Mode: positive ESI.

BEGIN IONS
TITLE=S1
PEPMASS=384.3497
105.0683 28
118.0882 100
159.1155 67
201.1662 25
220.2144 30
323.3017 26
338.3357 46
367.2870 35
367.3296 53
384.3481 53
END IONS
Tentative composition C23H46NO3+. This scan alone may not settle the call. Some main peaks are unassigned, so the spectrum may be mixed. Eluted at 476 s.

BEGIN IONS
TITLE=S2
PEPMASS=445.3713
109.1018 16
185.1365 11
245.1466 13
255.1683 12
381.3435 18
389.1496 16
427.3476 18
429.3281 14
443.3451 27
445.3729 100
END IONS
Tentative composition C29H49O3+. This scan alone may not settle the call. Eluted at 478 s.

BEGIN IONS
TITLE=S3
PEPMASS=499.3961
97.0947 24
199.1345 18 C11H19O3+
217.1427 55 C11H21O4+
247.2395 15 C18H31+
265.2556 38 C18H33O+
339.2812 38
481.3875 100 C29H53O5+
482.3923 25
497.3971 15
499.4012 18 C29H55O6+ precursor
END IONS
Tentative composition C29H55O6+. This scan alone may not settle the call. (p = 0.76). Eluted at 477 s.

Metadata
Source: Homo sapiens
Instrument: maXis
Material: skin swab
Extract: 80% methanol
Treatment: decomposition of donor body outdoors
Clinical group: deceased
Method: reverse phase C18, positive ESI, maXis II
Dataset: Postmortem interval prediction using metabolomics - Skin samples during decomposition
